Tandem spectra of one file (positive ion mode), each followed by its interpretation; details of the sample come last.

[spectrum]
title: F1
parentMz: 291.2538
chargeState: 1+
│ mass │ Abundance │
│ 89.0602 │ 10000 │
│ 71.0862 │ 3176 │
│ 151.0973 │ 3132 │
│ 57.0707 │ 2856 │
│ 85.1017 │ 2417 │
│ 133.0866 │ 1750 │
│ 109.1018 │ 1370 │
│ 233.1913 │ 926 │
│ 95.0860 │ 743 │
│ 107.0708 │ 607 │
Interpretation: [M+H]+ of C16H34O4; a weak lead is 2-[2-(2-decoxyethoxy)ethoxy]ethanol, CCCCCCCCCCOCCOCCOCCO or something close to it. Class: Organooxygen compounds. Estimated probability 0.52. Eluted at 2.6 min.
Possible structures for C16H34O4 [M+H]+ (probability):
52% 2-[2-(2-decoxyethoxy)ethoxy]ethanol, CCCCCCCCCCOCCOCCOCCO
4% 2-[2-(2-decan-2-yloxyethoxy)ethoxy]ethanol, CCCCCCCCC(C)OCCOCCOCCO
44% other
Annotated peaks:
151.0973 C6H15O4+
109.1018 C8H13+
107.0708 C4H11O3+
95.0860 C7H11+
85.1017 C6H13+
71.0862 C5H11+
57.0707 C4H9+

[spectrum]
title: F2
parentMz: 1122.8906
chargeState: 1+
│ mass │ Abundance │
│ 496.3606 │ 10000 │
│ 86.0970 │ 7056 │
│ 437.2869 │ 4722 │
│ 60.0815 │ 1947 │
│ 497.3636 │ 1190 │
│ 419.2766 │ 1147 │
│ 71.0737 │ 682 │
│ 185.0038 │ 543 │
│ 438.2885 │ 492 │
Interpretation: Likely formula C29H60O9 ([2M+NH4]+, ion C58H124NO18+). Another ion of the same compound would help confirm this. Estimated probability 0.84. Eluted at 2.8 min.
Annotated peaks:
496.3606 C35H46NO+
437.2869 C32H37O+
419.2766 C32H35+
86.0970 C5H12N+
60.0815 C3H10N+

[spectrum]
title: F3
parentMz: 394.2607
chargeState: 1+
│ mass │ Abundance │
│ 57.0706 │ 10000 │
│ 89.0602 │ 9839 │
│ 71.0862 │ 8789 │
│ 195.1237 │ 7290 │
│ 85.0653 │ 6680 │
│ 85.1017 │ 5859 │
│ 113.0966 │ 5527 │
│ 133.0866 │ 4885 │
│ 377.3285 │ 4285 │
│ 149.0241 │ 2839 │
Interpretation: Likely formula C22H32O5 ([M+NH4]+, ion C22H36NO5+). Estimated probability 0.81. Eluted at 2.7 min.
Annotated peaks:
195.1237 C8H19O5+
149.0241 C8H5O3+
113.0966 C7H13O+
85.1017 C6H13+
85.0653 C5H9O+
71.0862 C5H11+
57.0706 C4H9+

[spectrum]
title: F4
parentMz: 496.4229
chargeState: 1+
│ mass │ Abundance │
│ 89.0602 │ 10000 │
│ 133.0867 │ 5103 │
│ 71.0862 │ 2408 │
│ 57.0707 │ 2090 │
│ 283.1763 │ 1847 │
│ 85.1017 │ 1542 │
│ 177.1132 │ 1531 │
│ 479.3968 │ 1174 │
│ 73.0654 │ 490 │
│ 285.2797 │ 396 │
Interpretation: [M+NH4]+ of C26H54O7; a weak lead is 3,6,9,12,15,18-Hexaoxadotriacontan-1-ol, CCCCCCCCCCCCCCOCCOCCOCCOCCOCCOCCO or something close to it. Class: Organooxygen compounds. Estimated probability 0.53. Eluted at 2.8 min.
Possible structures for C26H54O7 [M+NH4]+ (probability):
35% 3,6,9,12,15,18-Hexaoxadotriacontan-1-ol, CCCCCCCCCCCCCCOCCOCCOCCOCCOCCOCCO
65% other
Annotated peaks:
479.3968 C26H55O7+
283.1763 C12H27O7+
85.1017 C6H13+
73.0654 C4H9O+
71.0862 C5H11+
57.0707 C4H9+

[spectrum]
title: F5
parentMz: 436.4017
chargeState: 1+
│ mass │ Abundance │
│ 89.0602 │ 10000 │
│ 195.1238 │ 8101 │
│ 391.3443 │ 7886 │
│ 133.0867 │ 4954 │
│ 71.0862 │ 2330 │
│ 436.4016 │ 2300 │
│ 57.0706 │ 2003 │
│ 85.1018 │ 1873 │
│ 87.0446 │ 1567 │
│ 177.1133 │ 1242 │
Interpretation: [M+NH4]+ of C24H50O5; a weak lead is 2-[2-[2-(2-hexadecoxyethoxy)ethoxy]ethoxy]ethanol, CCCCCCCCCCCCCCCCOCCOCCOCCOCCO or something close to it. Class: Organooxygen compounds. Estimated probability 0.59. Eluted at 2.8 min.
Possible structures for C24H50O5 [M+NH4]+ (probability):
59% 2-[2-[2-(2-hexadecoxyethoxy)ethoxy]ethoxy]ethanol, CCCCCCCCCCCCCCCCOCCOCCOCCOCCO
41% other
Annotated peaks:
436.4016 C24H54NO5+ precursor
391.3443 C22H47O5+
195.1238 C8H19O5+
87.0446 C4H7O2+
85.1018 C6H13+
71.0862 C5H11+
57.0706 C4H9+

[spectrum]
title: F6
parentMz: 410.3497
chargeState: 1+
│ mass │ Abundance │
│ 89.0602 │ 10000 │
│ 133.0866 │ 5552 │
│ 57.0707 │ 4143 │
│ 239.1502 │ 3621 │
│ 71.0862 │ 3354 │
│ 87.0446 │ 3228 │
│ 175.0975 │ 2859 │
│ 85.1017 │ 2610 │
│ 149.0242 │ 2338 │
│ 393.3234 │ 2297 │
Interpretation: [M+NH4]+ of C21H44O6; a weak lead is 2-[2-[2-[2-(2-undecoxyethoxy)ethoxy]ethoxy]ethoxy]ethanol, CCCCCCCCCCCOCCOCCOCCOCCOCCO or something close to it. Class: Organooxygen compounds. Estimated probability 0.52. Eluted at 2.6 min.
Possible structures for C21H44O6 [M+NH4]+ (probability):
33% 2-[2-[2-[2-(2-undecoxyethoxy)ethoxy]ethoxy]ethoxy]ethanol, CCCCCCCCCCCOCCOCCOCCOCCOCCO
6% CC(C)CCCCCCCCOCCOCCOCCOCCOCCO
5% CCCCCCCC(C)CCOCCOCCOCCOCCOCCO
5% CCC(C)CCCCCCCOCCOCCOCCOCCOCCO
51% other
Annotated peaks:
393.3234 C21H45O6+
239.1502 C10H23O6+
175.0975 C8H15O4+
87.0446 C4H7O2+
85.1017 C6H13+
71.0862 C5H11+
57.0707 C4H9+

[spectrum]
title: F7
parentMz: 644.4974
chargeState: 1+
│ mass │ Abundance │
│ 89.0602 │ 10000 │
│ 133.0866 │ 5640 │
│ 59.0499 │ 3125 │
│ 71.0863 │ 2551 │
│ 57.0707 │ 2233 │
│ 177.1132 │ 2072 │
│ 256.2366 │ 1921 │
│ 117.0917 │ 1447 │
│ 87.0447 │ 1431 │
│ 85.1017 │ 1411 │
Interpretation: [M+NH4]+ of C32H66O11; a weak lead is CCCCCCCCCCCCOCCOCCOCCOCCOCCOCCOCCOCCOCCOCCO or something close to it. Class: Organooxygen compounds. Estimated probability 0.52. Eluted at 2.7 min.
Possible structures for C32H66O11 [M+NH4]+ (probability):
32% CCCCCCCCCCCCOCCOCCOCCOCCOCCOCCOCCOCCOCCOCCO
68% other
Annotated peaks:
177.1132 C8H17O4+
133.0866 C6H13O3+
117.0917 C6H13O2+
89.0602 C4H9O2+
87.0447 C4H7O2+
85.1017 C6H13+
71.0863 C5H11+
59.0499 C3H7O+
57.0707 C4H9+

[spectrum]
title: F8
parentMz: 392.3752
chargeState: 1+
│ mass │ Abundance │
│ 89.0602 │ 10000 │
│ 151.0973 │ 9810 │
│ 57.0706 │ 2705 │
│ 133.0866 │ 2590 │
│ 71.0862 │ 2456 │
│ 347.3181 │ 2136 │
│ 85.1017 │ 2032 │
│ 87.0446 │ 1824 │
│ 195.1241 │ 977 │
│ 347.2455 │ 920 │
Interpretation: [M+NH4]+ of C22H46O4; a weak lead is 2-[2-(2-hexadecoxyethoxy)ethoxy]ethanol, CCCCCCCCCCCCCCCCOCCOCCOCCO or something close to it. Class: Organooxygen compounds. Estimated probability 0.51. Eluted at 2.8 min.
Possible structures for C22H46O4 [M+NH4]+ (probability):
51% 2-[2-(2-hexadecoxyethoxy)ethoxy]ethanol, CCCCCCCCCCCCCCCCOCCOCCOCCO
49% other
Annotated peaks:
347.3181 C20H43O4+
151.0973 C6H15O4+
87.0446 C4H7O2+
85.1017 C6H13+
71.0862 C5H11+
57.0706 C4H9+

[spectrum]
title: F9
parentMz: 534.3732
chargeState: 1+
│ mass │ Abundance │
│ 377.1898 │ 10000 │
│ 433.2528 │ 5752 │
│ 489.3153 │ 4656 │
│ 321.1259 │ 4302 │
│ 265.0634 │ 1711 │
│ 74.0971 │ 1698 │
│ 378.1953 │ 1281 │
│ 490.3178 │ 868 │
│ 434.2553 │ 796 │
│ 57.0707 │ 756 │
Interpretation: Neutral losses: C2H7N to 489.3153. Low-mass fragments fit 74.0971 C4H12N+, 57.0707 C4H9+. Eluted at 2.8 min.

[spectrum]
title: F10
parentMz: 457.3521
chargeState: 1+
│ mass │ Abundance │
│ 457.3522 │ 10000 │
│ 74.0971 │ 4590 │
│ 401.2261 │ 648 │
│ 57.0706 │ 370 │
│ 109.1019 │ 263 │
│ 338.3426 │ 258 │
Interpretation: The ion is C24H50NaO6+. Another ion of the same compound would help confirm this. Eluted at 2.8 min.

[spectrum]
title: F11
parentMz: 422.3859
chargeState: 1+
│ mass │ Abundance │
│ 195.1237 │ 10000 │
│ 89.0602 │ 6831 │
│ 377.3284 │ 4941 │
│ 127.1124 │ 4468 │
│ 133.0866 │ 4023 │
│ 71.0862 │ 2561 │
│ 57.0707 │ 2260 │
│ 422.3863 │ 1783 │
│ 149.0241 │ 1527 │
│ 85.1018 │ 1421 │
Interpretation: Likely formula C23H48O5 ([M+NH4]+, ion C23H52NO5+). A better scan would help confirm this. Estimated probability 0.90. Eluted at 2.7 min.
Possible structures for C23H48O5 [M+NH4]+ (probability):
30% 2-[2-[2-(2-pentadecoxyethoxy)ethoxy]ethoxy]ethanol, CCCCCCCCCCCCCCCOCCOCCOCCOCCO
70% other
Annotated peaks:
422.3863 C23H52NO5+ precursor
377.3284 C21H45O5+
195.1237 C8H19O5+
127.1124 C8H15O+
85.1018 C6H13+
71.0862 C5H11+
57.0707 C4H9+

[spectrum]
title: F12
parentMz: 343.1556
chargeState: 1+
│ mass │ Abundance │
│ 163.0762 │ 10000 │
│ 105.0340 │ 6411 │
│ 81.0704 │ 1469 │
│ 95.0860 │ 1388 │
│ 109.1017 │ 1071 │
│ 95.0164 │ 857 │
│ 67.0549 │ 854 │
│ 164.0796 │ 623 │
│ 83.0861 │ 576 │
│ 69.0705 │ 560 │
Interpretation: Tentatively Di(propylene glycol) dibenzoate, CC(COCC(C)OC(=O)c1ccccc1)OC(=O)c1ccccc1 (C20H22O5, [M+H]+). Class: Benzene and substituted derivatives. Estimated probability 0.57. Eluted at 2.6 min.
Possible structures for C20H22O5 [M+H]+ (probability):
57% Di(propylene glycol) dibenzoate, CC(COCC(C)OC(=O)c1ccccc1)OC(=O)c1ccccc1
11% 2-(2-benzoyloxypropoxy)propyl benzoate, CC(COC(=O)c1ccccc1)OCC(C)OC(=O)c1ccccc1
10% 3-(3-benzoyloxypropoxy)propyl benzoate, O=C(OCCCOCCCOC(=O)c1ccccc1)c1ccccc1
9% 2-(1-benzoyloxypropan-2-yloxy)propyl benzoate, CC(COC(=O)c1ccccc1)OC(C)COC(=O)c1ccccc1
13% other
Annotated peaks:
163.0762 C10H11O2+
109.1017 C8H13+
105.0340 C7H5O+
95.0860 C7H11+
83.0861 C6H11+
81.0704 C6H9+
69.0705 C5H9+
67.0549 C5H7+

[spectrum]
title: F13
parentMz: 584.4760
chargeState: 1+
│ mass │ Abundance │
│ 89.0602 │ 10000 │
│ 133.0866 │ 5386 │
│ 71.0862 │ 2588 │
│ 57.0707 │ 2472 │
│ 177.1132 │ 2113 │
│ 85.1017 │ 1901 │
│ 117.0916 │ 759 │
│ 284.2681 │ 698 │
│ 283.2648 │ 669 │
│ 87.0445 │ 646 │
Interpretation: [M+NH4]+ of C30H62O9; a weak lead is CCCCCCCCCCCCCCOCCOCCOCCOCCOCCOCCOCCOCCO or something close to it. Class: Organooxygen compounds. Estimated probability 0.52. Eluted at 2.8 min.
Possible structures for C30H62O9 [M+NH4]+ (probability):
31% CCCCCCCCCCCCCCOCCOCCOCCOCCOCCOCCOCCOCCO
69% other
Annotated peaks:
283.2648 C18H35O2+
177.1132 C8H17O4+
133.0866 C6H13O3+
117.0916 C6H13O2+
89.0602 C4H9O2+
87.0445 C4H7O2+
85.1017 C6H13+
71.0862 C5H11+
57.0707 C4H9+

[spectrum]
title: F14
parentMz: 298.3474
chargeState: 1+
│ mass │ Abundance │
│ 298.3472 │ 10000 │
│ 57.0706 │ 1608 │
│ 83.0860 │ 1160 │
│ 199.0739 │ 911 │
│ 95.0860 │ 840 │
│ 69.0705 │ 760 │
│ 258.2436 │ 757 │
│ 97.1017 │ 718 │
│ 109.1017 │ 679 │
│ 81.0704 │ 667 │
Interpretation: Low-mass fragments fit 97.1017 C7H13+, 95.0860 C7H11+, 83.0860 C6H11+, 81.0704 C6H9+, 69.0705 C5H9+, 57.0706 C4H9+. Eluted at 2.6 min.

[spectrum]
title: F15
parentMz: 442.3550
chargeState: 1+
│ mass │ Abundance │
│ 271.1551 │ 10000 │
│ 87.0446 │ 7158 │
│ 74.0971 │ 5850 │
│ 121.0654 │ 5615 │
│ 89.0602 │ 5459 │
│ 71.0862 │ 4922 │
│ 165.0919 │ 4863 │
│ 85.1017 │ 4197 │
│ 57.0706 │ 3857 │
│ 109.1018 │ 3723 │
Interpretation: Best ion formula, uncertain: C25H48NO5+. Estimated probability 0.89. Eluted at 2.7 min.
Annotated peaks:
271.1551 C14H23O5+
165.0919 C10H13O2+
121.0654 C8H9O+
109.1018 C8H13+
87.0446 C4H7O2+
85.1017 C6H13+
74.0971 C4H12N+
71.0862 C5H11+
57.0706 C4H9+

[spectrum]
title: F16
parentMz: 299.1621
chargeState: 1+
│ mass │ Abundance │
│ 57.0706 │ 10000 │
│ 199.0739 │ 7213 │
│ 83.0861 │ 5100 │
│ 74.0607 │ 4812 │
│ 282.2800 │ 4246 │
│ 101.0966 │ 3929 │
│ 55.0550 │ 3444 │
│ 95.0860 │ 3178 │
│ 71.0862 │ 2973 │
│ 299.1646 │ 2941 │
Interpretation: Likely Bis(2-butoxyethyl) hydrogen phosphate, CCCCOCCOP(=O)(O)OCCOCCCC or a close isomer (C12H27O6P, [M+H]+). Class: Organic phosphoric acids and derivatives. Estimated probability 0.81. Eluted at 2.6 min.
Possible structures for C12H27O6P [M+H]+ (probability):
38% Bis(2-butoxyethyl) hydrogen phosphate, CCCCOCCOP(=O)(O)OCCOCCCC
5% bis[2-(2-methylpropoxy)ethyl] hydrogen phosphate, CC(C)COCCOP(=O)(O)OCCOCC(C)C
57% other
Annotated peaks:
299.1646 C12H28O6P+ precursor
199.0739 C6H16O5P+
101.0966 C6H13O+
95.0860 C7H11+
83.0861 C6H11+
71.0862 C5H11+
57.0706 C4H9+
55.0550 C4H7+

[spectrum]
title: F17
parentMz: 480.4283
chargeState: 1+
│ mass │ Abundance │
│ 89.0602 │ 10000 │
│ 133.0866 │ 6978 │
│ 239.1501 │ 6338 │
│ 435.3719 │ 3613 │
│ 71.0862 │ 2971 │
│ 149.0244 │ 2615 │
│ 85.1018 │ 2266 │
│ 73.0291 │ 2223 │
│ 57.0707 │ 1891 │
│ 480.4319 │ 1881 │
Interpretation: [M+NH4]+ of C26H54O6; a weak lead is 2-[2-[2-[2-(2-hexadecoxyethoxy)ethoxy]ethoxy]ethoxy]ethanol, CCCCCCCCCCCCCCCCOCCOCCOCCOCCOCCO or something close to it. Estimated probability 0.54. Eluted at 2.8 min.
Possible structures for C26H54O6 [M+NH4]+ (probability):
54% 2-[2-[2-[2-(2-hexadecoxyethoxy)ethoxy]ethoxy]ethoxy]ethanol, CCCCCCCCCCCCCCCCOCCOCCOCCOCCOCCO
46% other
Annotated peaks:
480.4319 C26H58NO6+ precursor
435.3719 C24H51O6+
239.1501 C10H23O6+
85.1018 C6H13+
73.0291 C3H5O2+
71.0862 C5H11+
57.0707 C4H9+

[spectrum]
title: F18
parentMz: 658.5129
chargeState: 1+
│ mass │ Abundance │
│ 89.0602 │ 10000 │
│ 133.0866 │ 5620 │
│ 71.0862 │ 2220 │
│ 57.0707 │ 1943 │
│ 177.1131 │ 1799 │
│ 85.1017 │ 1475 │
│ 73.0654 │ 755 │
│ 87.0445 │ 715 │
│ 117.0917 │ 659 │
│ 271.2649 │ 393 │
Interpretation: [M+NH4]+ of C33H68O11; a weak lead is C13-Alcohol-10-ethoxylate, CCCCCCCCCCCCCOCCOCCOCCOCCOCCOCCOCCOCCOCCOCCO or something close to it. Class: Organooxygen compounds. Estimated probability 0.53. Eluted at 2.7 min.
Possible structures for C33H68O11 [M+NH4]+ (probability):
21% C13-Alcohol-10-ethoxylate, CCCCCCCCCCCCCOCCOCCOCCOCCOCCOCCOCCOCCOCCOCCO
4% CC(C)CCCCCCCCCCOCCOCCOCCOCCOCCOCCOCCOCCOCCOCCO
75% other
Annotated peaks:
177.1131 C8H17O4+
133.0866 C6H13O3+
117.0917 C6H13O2+
89.0602 C4H9O2+
87.0445 C4H7O2+
85.1017 C6H13+
73.0654 C4H9O+
71.0862 C5H11+
57.0707 C4H9+

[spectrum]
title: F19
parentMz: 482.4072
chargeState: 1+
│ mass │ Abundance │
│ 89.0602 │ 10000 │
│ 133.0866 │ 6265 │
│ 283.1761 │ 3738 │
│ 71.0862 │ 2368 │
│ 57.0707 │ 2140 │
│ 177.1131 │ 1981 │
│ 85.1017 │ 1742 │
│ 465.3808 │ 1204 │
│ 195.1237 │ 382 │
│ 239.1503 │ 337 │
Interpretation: Likely formula C25H52O7 ([M+NH4]+, ion C25H56NO7+). Class: Organooxygen compounds. Estimated probability 0.89. Eluted at 2.7 min.
Possible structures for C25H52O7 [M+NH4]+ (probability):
28% CCCCCCCCCCCCCOCCOCCOCCOCCOCCOCCO
6% CCCCCCCCCCCC(C)OCCOCCOCCOCCOCCOCCO (in silico)
66% other
Annotated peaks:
465.3808 C25H53O7+
283.1761 C12H27O7+
85.1017 C6H13+
71.0862 C5H11+
57.0707 C4H9+

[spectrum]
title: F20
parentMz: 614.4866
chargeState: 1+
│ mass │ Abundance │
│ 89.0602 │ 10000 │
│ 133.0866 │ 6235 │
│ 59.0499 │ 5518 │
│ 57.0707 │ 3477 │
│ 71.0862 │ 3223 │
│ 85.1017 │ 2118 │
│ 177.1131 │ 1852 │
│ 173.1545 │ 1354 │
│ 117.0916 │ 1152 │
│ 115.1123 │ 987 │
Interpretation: [M+NH4]+ of C31H64O10; a weak lead is CCCCCCCCCCCCCOCCOCCOCCOCCOCCOCCOCCOCCOCCO or something close to it. Class: Organooxygen compounds. Estimated probability 0.52. Eluted at 2.7 min.
Possible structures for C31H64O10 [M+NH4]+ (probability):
9% CCCCCCCCCCCCCOCCOCCOCCOCCOCCOCCOCCOCCOCCO
7% CCCCCCCCCCOCC(C)OCC(C)OCC(C)OCCOCCOCCOCCOCCOCCO
5% CCCCCCCOCC(C)OCC(C)OCC(C)OCC(C)OCC(C)OCC(C)OCCOCCOCCO (in silico)
79% other
Annotated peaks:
177.1131 C8H17O4+
173.1545 C10H21O2+
133.0866 C6H13O3+
117.0916 C6H13O2+
115.1123 C7H15O+
89.0602 C4H9O2+
85.1017 C6H13+
71.0862 C5H11+
59.0499 C3H7O+
57.0707 C4H9+

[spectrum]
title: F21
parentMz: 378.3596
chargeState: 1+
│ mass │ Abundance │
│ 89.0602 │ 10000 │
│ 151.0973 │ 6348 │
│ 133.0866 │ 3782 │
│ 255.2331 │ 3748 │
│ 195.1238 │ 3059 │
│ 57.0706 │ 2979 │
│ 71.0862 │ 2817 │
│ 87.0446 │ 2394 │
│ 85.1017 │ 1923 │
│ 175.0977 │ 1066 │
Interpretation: Likely formula C21H44O4 ([M+NH4]+, ion C21H48NO4+). Class: Organooxygen compounds. Estimated probability 0.88. Eluted at 2.7 min.
Possible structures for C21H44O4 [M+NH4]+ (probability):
51% 2-[2-(2-pentadecoxyethoxy)ethoxy]ethanol, CCCCCCCCCCCCCCCOCCOCCOCCO
49% other
Annotated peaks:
151.0973 C6H15O4+
87.0446 C4H7O2+
85.1017 C6H13+
71.0862 C5H11+
57.0706 C4H9+

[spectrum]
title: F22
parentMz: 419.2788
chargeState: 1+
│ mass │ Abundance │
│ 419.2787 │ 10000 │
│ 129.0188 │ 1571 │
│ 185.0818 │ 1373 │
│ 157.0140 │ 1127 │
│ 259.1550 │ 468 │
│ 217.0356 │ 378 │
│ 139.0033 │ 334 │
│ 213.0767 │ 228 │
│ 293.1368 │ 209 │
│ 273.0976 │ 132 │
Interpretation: Candidate ion formulas, none certain: C23H40NaO5+, score 0.18. Eluted at 2.6 min.

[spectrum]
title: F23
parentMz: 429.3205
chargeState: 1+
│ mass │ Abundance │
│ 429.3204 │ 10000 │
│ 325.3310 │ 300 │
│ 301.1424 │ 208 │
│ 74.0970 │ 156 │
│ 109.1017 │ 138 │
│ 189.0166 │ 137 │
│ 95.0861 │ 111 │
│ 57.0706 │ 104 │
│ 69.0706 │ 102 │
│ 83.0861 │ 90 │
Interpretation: Best ion formula, uncertain: C22H46NaO6+. Another ion of the same compound would help confirm this. Eluted at 2.7 min.

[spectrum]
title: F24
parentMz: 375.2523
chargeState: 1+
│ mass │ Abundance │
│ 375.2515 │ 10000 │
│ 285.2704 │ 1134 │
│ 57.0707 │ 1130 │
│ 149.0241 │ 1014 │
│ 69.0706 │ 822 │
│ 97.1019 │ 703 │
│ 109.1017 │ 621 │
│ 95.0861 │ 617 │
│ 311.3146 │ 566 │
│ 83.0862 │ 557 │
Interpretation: Low-mass fragments fit 109.1017 C8H13+, 97.1019 C7H13+, 95.0861 C7H11+, 83.0862 C6H11+, 69.0706 C5H9+, 57.0707 C4H9+. Eluted at 2.7 min.

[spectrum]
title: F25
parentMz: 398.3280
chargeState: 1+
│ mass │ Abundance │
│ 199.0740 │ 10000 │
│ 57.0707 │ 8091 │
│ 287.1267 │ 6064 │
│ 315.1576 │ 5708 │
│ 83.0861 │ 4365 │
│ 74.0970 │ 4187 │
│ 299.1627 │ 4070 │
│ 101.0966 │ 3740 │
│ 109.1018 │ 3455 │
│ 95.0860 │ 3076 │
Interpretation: Best ion formula, uncertain: C23H44NO4+. Estimated probability 0.65. Eluted at 2.7 min.
Annotated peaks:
109.1018 C8H13+
101.0966 C6H13O+
95.0860 C7H11+
83.0861 C6H11+
57.0707 C4H9+

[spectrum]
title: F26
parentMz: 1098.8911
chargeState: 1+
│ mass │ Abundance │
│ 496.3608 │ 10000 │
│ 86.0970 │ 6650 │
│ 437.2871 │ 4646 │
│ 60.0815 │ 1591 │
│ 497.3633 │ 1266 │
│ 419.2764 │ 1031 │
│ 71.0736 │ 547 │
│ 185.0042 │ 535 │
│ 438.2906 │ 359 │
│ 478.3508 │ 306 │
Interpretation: Low-mass fragments fit 86.0970 C5H12N+, 60.0815 C3H10N+. Eluted at 2.8 min.

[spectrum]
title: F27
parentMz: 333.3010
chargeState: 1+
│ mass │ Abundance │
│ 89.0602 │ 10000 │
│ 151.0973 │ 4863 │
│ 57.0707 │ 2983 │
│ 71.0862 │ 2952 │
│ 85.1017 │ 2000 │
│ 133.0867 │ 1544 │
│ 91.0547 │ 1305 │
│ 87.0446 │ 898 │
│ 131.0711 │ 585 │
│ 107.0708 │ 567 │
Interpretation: [M+H]+ of C19H40O4; a weak lead is 2-[2-(2-tridecoxyethoxy)ethoxy]ethanol, CCCCCCCCCCCCCOCCOCCOCCO or something close to it. Class: Organooxygen compounds. Estimated probability 0.63. Eluted at 2.7 min.
Possible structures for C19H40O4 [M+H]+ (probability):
63% 2-[2-(2-tridecoxyethoxy)ethoxy]ethanol, CCCCCCCCCCCCCOCCOCCOCCO
4% 2-[2-[2-(11-methyldodecoxy)ethoxy]ethoxy]ethanol, CC(C)CCCCCCCCCCOCCOCCOCCO
33% other
Annotated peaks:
151.0973 C6H15O4+
131.0711 C6H11O3+
107.0708 C4H11O3+
91.0547 C7H7+
87.0446 C4H7O2+
85.1017 C6H13+
71.0862 C5H11+
57.0707 C4H9+

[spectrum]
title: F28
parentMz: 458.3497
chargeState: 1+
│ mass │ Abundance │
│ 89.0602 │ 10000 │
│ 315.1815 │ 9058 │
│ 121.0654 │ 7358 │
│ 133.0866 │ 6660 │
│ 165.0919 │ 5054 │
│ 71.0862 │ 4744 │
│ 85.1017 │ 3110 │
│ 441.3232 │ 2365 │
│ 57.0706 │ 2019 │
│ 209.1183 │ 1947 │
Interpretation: [M+NH4]+ of C25H44O6; a weak lead is CCCCCCCCCc1ccc(OCCOCCOCCOCCOCCO)cc1 or something close to it. Class: Benzene and substituted derivatives. Estimated probability 0.51. Eluted at 2.6 min.
Possible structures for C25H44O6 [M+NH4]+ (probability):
28% CCCCCCC(C)(C)c1ccc(OCCOCCOCCOCCOCCO)cc1
14% CCCCCCCCCc1ccc(OCCOCCOCCOCCOCCO)cc1
58% other
Annotated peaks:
441.3232 C25H45O6+
315.1815 C16H27O6+
209.1183 C12H17O3+
165.0919 C10H13O2+
121.0654 C8H9O+
85.1017 C6H13+
71.0862 C5H11+
57.0706 C4H9+

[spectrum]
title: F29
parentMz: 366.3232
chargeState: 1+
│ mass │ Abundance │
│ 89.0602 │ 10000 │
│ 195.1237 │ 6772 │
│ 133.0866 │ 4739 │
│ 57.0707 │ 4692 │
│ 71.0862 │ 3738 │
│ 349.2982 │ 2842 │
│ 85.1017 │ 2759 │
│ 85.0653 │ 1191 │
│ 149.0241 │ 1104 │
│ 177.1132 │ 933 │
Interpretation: [M+NH4]+ of C19H40O5; a weak lead is 2-[2-[2-(2-undecoxyethoxy)ethoxy]ethoxy]ethanol, CCCCCCCCCCCOCCOCCOCCOCCO or something close to it. Class: Organooxygen compounds. Estimated probability 0.52. Eluted at 2.6 min.
Possible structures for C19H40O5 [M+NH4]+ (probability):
31% 2-[2-[2-(2-undecoxyethoxy)ethoxy]ethoxy]ethanol, CCCCCCCCCCCOCCOCCOCCOCCO
4% 2-[2-[2-[2-(9-methyldecoxy)ethoxy]ethoxy]ethoxy]ethanol, CC(C)CCCCCCCCOCCOCCOCCOCCO
65% other
Annotated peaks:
349.2982 C19H41O5+
195.1237 C8H19O5+
85.1017 C6H13+
85.0653 C5H9O+
71.0862 C5H11+
57.0707 C4H9+

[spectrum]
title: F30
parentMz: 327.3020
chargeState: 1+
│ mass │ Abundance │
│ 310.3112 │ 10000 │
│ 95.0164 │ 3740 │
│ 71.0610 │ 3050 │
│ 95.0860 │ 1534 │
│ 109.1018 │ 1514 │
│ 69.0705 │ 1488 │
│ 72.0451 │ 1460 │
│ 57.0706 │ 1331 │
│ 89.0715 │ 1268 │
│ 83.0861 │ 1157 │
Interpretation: Low-mass fragments fit 109.1018 C8H13+, 95.0860 C7H11+, 89.0715 C3H9N2O+, 83.0861 C6H11+, 72.0451 C3H6NO+, 71.0610 C3H7N2+, 69.0705 C5H9+, 57.0706 C4H9+. Eluted at 2.7 min.
